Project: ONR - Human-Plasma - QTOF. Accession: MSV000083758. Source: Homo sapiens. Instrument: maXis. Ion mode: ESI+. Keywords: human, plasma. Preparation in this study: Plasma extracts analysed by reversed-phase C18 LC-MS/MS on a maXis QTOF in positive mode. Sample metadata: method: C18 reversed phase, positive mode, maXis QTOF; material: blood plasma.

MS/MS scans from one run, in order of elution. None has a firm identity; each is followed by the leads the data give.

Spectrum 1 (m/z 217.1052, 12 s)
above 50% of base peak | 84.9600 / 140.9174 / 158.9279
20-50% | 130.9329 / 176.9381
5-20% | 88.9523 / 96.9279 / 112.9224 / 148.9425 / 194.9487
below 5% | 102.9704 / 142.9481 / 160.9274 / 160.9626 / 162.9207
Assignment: Likely inorganic or metal-containing ion. Confidence 0.80.

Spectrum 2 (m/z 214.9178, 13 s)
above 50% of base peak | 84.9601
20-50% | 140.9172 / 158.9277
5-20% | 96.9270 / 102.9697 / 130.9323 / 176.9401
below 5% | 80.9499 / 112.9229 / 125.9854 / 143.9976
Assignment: Likely inorganic or metal-containing ion. Confidence 0.80.

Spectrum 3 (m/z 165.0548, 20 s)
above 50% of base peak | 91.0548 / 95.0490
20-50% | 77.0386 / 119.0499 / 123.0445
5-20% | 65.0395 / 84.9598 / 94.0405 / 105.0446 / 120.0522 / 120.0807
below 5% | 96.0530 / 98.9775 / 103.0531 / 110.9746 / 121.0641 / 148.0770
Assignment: Neutral losses: C2H2O to 123.0445, CH2O2 to 119.0499, C2H2O3 to 91.0548. Ranked ion formulas (unconfirmed): C9H9O3+ (score 0.97, explains 53%). Under C9H9O3+: peaks explained: 123.0445 C7H7O2+, 119.0499 C8H7O+, 95.0490 C6H7O+, 91.0548 C7H7+, 77.0386 C6H5+, 65.0395 C5H5+. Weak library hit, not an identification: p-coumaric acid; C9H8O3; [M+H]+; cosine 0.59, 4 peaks.

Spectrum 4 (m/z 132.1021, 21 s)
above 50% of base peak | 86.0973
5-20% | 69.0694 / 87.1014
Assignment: [M+H]+ of C6H13NO2; probably Isoleucine, CCC(C)C(N)C(=O)O or a near isomer. Likely class: Carboxylic acids and derivatives. Confidence 0.83.
Possible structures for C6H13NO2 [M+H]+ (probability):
- Isoleucine, CCC(C)C(N)C(=O)O (0.83)
- not listed (0.17)
Peaks:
- m/z 86.0973 C5H12N+
- m/z 69.0694 C5H9+

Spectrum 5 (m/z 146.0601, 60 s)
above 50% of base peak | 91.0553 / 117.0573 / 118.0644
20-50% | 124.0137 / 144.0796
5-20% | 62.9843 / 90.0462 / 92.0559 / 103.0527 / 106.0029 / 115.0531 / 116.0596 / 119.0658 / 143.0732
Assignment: The ion is C9H8NO+. A better scan would help confirm this. Confidence 0.98.
Peaks:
- m/z 118.0644 C8H8N+
- m/z 117.0573 C8H7N+•
- m/z 91.0553 C7H7+

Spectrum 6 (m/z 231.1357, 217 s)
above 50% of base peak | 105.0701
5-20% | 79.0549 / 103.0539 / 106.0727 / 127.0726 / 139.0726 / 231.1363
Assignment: Ion C11H15N6+, likely [M+H]+ of C11H14N6; structure open. Likely class: Benzene and substituted derivatives. Confidence 0.79.
Possible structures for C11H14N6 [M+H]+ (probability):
- 2-N-[(2-methylphenyl)methyl]-1,3,5-triazine-2,4,6-triamine, Cc1ccccc1CNc1nc(N)nc(N)n1 (0.50)
- 2-N-[(4-methylphenyl)methyl]-1,3,5-triazine-2,4,6-triamine, Cc1ccc(CNc2nc(N)nc(N)n2)cc1 (0.04)
- not listed (0.46)
Peaks:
- m/z 231.1363 C11H15N6+ precursor
- m/z 79.0549 C6H7+

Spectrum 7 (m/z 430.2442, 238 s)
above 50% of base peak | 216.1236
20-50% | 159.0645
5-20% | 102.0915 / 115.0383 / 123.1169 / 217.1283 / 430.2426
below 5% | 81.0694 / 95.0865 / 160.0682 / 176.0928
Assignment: [M+H]+ of C21H35NO8, probably COC(=O)CCC(=O)OCCN1C(C)(C)CC(OC(=O)CCC(=O)OC)CC1(C)C. Confidence 0.78.
Possible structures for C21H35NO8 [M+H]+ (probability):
- COC(=O)CCC(=O)OCCN1C(C)(C)CC(OC(=O)CCC(=O)OC)CC1(C)C (0.78)
- not listed (0.22)
Peaks:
- m/z 430.2426 C21H36NO8+ precursor
- m/z 216.1236 C10H18NO4+
- m/z 176.0928 C7H14NO4+
- m/z 159.0645 C7H11O4+ (piece *CCOC(=O)CCC(=O)OC)
- m/z 123.1169 C9H15+
- m/z 115.0383 C5H7O3+ (piece *C(=O)CCC(=O)OC)
- m/z 102.0915 C5H12NO+

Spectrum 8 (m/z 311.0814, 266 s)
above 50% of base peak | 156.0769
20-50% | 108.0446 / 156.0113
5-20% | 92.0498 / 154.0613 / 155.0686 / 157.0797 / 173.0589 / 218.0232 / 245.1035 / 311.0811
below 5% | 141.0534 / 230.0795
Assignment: [M+H]+ of C12H14N4O4S, probably Sulfadimethoxine, COc1cc(NS(=O)(=O)c2ccc(N)cc2)nc(OC)n1. Likely class: Benzene and substituted derivatives. Confidence 0.79.
Possible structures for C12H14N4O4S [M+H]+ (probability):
- Sulfadimethoxine, COc1cc(NS(=O)(=O)c2ccc(N)cc2)nc(OC)n1 (0.79)
- sulphamoprine, COc1cc(OC)nc(NS(=O)(=O)c2ccc(N)cc2)n1 (0.09)
- Sulfadoxine, COc1ncnc(NS(=O)(=O)c2ccc(N)cc2)c1OC (0.05)
- not listed (0.07)
Peaks:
- m/z 311.0811 C12H15N4O4S+ precursor
- m/z 245.1035 C12H13N4O2+
- m/z 218.0232 C6H8N3O4S+ (piece *S(=O)(=O)Nc1cc(OC)nc(OC)n1)
- m/z 156.0769 C6H10N3O2+ (piece *Nc1cc(OC)nc(OC)n1)
- m/z 156.0113 C6H6NO2S+ (piece *S(=O)(=O)c1ccc(N)cc1)
- m/z 154.0613 C6H8N3O2+ (piece *Nc1cc(OC)nc(OC)n1)
- m/z 108.0446 C6H6NO+
- m/z 92.0498 C6H6N+ (piece *c1ccc(N)cc1)

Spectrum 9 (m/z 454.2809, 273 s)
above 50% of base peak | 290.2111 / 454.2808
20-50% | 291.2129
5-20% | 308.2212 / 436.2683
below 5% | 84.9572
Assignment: Ion C24H40NO7+, likely [M+H]+ of C24H39NO7; structure open. Confidence 0.87.
Peaks:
- m/z 454.2808 C24H40NO7+ precursor
- m/z 290.2111 C18H28NO2+

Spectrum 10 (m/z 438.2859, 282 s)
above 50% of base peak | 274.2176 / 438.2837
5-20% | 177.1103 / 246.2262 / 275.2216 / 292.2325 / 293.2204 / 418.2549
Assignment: Tentative composition C24H40NO6+. Confidence 0.57.
Peaks:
- m/z 438.2837 C24H40NO6+ precursor
- m/z 274.2176 C18H28NO+

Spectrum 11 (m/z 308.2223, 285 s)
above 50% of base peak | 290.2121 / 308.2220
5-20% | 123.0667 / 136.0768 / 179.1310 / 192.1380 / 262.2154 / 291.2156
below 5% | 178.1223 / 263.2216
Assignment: Ion C18H30NO3+, likely [M+H]+ of C18H29NO3; structure open. A better scan would help confirm this. Confidence 0.91.
Possible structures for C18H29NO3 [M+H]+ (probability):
- 1-hydroxy-12-(5-hydroxy-6-methylpyridin-2-yl)dodecan-6-one, Cc1nc(CCCCCCC(=O)CCCCCO)ccc1O (0.05)
- 12-(4-hydroxyanilino)dodecanoic acid, O=C(O)CCCCCCCCCCCNc1ccc(O)cc1 (0.03)
- O=C(O)CC1(CN2CC3(CCCCC3)CC2=O)CCCCC1 (0.03)
- not listed (0.89)
Peaks:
- m/z 308.2220 C18H30NO3+ precursor
- m/z 290.2121 C18H28NO2+
- m/z 192.1380 C12H18NO+
- m/z 136.0768 C8H10NO+

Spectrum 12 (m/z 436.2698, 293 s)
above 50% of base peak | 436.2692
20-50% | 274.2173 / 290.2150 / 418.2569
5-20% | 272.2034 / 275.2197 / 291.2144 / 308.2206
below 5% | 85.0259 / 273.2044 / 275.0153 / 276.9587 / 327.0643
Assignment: The ion is C24H38NO6+. A better scan would help confirm this.

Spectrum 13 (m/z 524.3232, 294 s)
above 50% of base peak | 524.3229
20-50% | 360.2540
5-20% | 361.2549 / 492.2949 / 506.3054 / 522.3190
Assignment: Ion C28H46NO8+, likely [M+H]+ of C28H45NO8; structure open. Confidence 0.90.
Peaks:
- m/z 492.2949 C27H42NO7+
- m/z 360.2540 C22H34NO3+

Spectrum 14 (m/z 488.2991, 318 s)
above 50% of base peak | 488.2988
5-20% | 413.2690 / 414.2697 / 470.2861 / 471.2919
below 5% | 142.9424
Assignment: The ion is C26H43NNaO6+.

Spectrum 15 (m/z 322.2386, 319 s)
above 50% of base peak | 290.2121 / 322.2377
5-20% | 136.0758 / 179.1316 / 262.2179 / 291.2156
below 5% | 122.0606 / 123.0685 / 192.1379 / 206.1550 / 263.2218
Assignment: [M+H]+ of C19H31NO3; a weak lead is methyl 12-(5-hydroxy-6-methyl-2-pyridinyl)dodecanoate, COC(=O)CCCCCCCCCCCc1ccc(O)c(C)n1 or something close to it. Confidence 0.50.
Possible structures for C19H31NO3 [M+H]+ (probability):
- methyl 12-(5-hydroxy-6-methyl-2-pyridinyl)dodecanoate, COC(=O)CCCCCCCCCCCc1ccc(O)c(C)n1 (0.27)
- not listed (0.73)
Peaks:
- m/z 322.2377 C19H32NO3+ precursor
- m/z 290.2121 C18H28NO2+
- m/z 262.2179 C17H28NO+
- m/z 192.1379 C12H18NO+
- m/z 179.1316 C11H17NO+•
- m/z 136.0758 C8H10NO+
- m/z 122.0606 C7H8NO+

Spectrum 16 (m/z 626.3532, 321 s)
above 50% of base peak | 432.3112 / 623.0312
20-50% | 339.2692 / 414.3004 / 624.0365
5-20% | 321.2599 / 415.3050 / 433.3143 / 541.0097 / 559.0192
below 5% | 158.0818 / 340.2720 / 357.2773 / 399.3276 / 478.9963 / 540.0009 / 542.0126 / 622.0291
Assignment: Ion C32H52NO11+, likely [M+H]+ of C32H51NO11; structure open.

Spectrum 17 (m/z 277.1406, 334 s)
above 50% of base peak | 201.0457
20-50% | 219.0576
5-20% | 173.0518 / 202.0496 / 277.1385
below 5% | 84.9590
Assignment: Tentative composition C14H22NaO4+. Another ion of the same compound would help confirm this. Much of the strong signal is not assigned to this ion.

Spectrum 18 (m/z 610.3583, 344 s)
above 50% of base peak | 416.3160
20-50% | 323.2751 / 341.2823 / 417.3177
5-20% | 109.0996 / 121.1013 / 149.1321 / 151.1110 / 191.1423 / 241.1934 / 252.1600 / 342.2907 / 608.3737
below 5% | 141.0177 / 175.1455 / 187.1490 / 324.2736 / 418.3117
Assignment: [M+H]+ of C32H51NO10; a weak lead is CC(CCC(=O)NCC(=O)O)C1CCC2C3CCC4CC(OC5OC(C(=O)O)C(O)C(O)C5O)CCC4(C)C3CCC12C or something close to it.

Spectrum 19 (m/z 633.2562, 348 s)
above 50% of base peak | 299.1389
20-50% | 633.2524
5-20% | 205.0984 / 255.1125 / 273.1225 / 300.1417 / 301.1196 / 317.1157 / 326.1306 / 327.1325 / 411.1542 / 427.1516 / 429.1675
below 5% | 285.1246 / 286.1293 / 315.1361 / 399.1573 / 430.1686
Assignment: Tentative composition C33H37N4O9+. Confidence 0.66.
Peaks:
- m/z 633.2524 C33H37N4O9+ precursor
- m/z 429.1675 C22H25N2O7+
- m/z 427.1516 C22H23N2O7+
- m/z 301.1196 C16H17N2O4+
- m/z 299.1389 C17H19N2O3+
- m/z 286.1293 C13H20NO6+
- m/z 285.1246 C16H17N2O3+
- m/z 255.1125 C15H15N2O2+
- m/z 205.0984 C11H13N2O2+

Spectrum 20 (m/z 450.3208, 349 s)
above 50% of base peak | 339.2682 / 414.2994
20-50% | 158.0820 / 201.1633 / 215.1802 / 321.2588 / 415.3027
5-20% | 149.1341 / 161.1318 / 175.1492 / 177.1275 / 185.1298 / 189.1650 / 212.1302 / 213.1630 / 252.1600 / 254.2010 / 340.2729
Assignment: The ion is C26H44NO5+. Likely class: Steroids and steroid derivatives. Confidence 1.00.
Peaks:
- m/z 339.2682 C24H35O+
- m/z 321.2588 C24H33+
- m/z 252.1600 C14H22NO3+
- m/z 215.1802 C16H23+
- m/z 201.1633 C15H21+
- m/z 189.1650 C14H21+
- m/z 177.1275 C12H17O+
- m/z 175.1492 C13H19+
- m/z 161.1318 C12H17+
- m/z 158.0820 C7H12NO3+

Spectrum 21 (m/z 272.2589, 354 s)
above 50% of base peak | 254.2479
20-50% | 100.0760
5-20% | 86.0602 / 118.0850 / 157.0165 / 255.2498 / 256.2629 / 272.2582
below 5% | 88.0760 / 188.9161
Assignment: Ion C16H34NO2+, likely [M+H]+ of C16H33NO2; structure open. Confidence 0.80.
Possible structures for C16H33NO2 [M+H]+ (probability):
- CCCCCCCCCCCCN1CCOC(O)C1 (in silico) (0.11)
- not listed (0.89)
Peaks:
- m/z 272.2582 C16H34NO2+ precursor
- m/z 254.2479 C16H32NO+
- m/z 100.0760 C5H10NO+
- m/z 86.0602 C4H8NO+

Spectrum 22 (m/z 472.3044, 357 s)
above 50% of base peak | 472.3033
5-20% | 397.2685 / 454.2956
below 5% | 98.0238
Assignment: [M+Na]+ of C26H43NO5; best candidate, uncertain: glycodeoxycholic acid, CC(CCC(=O)NCC(=O)O)C1CCC2C3CCC4CC(O)CCC4(C)C3CC(O)C12C.

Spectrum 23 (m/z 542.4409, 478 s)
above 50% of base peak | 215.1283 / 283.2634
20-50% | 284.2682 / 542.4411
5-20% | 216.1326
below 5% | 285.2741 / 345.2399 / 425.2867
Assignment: Tentative composition C31H60NO6+. Confidence 0.67.
Possible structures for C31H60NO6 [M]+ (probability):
- CCCCCCCCCCCCCCCC(=O)OCC[N+](C)(C)CCOC(=O)CCCCCCCC(=O)O (in silico) (0.15)
- not listed (0.85)
Peaks:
- m/z 542.4411 C31H60NO6+ precursor
- m/z 283.2634 C18H35O2+
- m/z 215.1283 C11H19O4+

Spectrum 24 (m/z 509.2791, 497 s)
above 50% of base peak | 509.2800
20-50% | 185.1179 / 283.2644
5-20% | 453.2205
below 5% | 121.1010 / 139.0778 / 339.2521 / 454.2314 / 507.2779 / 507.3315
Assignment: Tentative composition C29H43NaO4P+. Another ion of the same compound would help confirm this.

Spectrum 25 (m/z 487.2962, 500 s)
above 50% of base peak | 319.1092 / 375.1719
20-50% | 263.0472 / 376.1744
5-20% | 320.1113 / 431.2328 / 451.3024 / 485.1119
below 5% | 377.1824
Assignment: [M+H]+ of C29H43O4P; best candidate, uncertain: CC(C)(C)c1cc2c(c(C(C)(C)C)c1)OP(=O)(O)Oc1c(cc(C(C)(C)C)cc1C(C)(C)C)C2. Likely class: Organic phosphoric acids and derivatives. Confidence 0.58.
Possible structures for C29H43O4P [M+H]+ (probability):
- CC(C)(C)c1cc2c(c(C(C)(C)C)c1)OP(=O)(O)Oc1c(cc(C(C)(C)C)cc1C(C)(C)C)C2 (0.58)
- not listed (0.42)
Peaks:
- m/z 375.1719 C21H28O4P+
- m/z 319.1092 C17H20O4P+
- m/z 263.0472 C13H12O4P+
